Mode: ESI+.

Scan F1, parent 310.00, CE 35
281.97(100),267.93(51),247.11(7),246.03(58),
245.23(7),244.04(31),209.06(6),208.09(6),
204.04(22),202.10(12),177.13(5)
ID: Reads as inorganic or metal-containing ion. Elutes at 30 s.

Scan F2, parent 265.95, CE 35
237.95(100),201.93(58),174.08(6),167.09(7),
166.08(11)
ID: Reads as inorganic or metal-containing ion. A better scan would help confirm this. Elutes at 31 s.

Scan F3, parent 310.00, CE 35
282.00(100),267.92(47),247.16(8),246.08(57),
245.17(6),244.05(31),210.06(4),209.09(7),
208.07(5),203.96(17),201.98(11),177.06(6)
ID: Reads as inorganic or metal-containing ion. A better scan would help confirm this. Elutes at 32 s.

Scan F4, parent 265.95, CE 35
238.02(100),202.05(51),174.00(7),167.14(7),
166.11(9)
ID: Reads as inorganic or metal-containing ion. A better scan would help confirm this. Elutes at 33 s.

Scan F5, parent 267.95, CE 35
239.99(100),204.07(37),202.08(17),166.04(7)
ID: Reads as inorganic or metal-containing ion. A better scan would help confirm this. Elutes at 33 s.

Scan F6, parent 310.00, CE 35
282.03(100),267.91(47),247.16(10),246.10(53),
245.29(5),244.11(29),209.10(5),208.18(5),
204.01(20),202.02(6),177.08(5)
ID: Reads as inorganic or metal-containing ion. A better scan would help confirm this. Elutes at 33 s.

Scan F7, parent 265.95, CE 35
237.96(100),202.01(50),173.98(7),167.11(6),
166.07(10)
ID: Reads as inorganic or metal-containing ion. A better scan would help confirm this. Elutes at 34 s.

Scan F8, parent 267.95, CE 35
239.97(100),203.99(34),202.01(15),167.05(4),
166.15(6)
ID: Reads as inorganic or metal-containing ion. A better scan would help confirm this. Elutes at 34 s.

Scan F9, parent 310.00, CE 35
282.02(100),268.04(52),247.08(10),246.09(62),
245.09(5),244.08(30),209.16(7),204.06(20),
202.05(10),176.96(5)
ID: Reads as inorganic or metal-containing ion. A better scan would help confirm this. Elutes at 35 s.

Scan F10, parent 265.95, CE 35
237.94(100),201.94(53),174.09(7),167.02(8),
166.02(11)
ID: Reads as inorganic or metal-containing ion. Elutes at 36 s.

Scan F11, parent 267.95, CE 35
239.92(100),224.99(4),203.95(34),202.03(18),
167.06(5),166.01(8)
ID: Reads as inorganic or metal-containing ion. A better scan would help confirm this. Elutes at 36 s.

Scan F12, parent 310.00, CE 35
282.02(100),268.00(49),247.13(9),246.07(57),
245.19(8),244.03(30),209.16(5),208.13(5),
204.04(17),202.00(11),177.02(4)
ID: Reads as inorganic or metal-containing ion. A better scan would help confirm this. Elutes at 37 s.

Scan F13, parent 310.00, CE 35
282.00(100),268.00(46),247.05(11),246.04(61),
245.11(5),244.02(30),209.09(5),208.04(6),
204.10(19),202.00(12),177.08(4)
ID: Reads as inorganic or metal-containing ion. A better scan would help confirm this. Elutes at 38 s.

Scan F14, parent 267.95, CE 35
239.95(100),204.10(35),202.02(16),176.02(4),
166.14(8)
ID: Reads as inorganic or metal-containing ion. A better scan would help confirm this. Elutes at 39 s.

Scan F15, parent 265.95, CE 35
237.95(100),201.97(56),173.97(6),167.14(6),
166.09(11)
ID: Reads as inorganic or metal-containing ion. Elutes at 39 s.

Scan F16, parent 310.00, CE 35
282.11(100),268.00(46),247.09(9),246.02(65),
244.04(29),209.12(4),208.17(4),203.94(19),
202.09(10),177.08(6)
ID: Reads as inorganic or metal-containing ion. A better scan would help confirm this. Elutes at 40 s.

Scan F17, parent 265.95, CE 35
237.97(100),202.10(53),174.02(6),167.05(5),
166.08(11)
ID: Reads as inorganic or metal-containing ion. A better scan would help confirm this. Elutes at 40 s.

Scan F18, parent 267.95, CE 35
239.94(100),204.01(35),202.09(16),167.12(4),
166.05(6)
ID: Reads as inorganic or metal-containing ion. A better scan would help confirm this. Elutes at 41 s.

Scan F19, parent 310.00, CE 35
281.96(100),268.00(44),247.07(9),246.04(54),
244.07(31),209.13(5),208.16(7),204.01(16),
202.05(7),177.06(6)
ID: Reads as inorganic or metal-containing ion. A better scan would help confirm this. Elutes at 41 s.

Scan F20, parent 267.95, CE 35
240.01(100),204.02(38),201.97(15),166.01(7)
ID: Reads as inorganic or metal-containing ion. A better scan would help confirm this. Elutes at 42 s.

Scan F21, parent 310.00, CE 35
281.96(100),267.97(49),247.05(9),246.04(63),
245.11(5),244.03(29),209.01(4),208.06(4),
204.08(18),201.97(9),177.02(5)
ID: Reads as inorganic or metal-containing ion. A better scan would help confirm this. Elutes at 43 s.

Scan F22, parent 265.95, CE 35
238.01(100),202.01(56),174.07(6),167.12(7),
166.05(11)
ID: Reads as inorganic or metal-containing ion. A better scan would help confirm this. Elutes at 44 s.

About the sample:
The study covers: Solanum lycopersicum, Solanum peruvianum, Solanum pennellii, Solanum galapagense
Acquired on: LTQ-FT (Thermo Fisher Scientific)
Sample metadata: organism: Solanum pimpinellifolium; cultivar: LA1589; tissue: fruit
Title: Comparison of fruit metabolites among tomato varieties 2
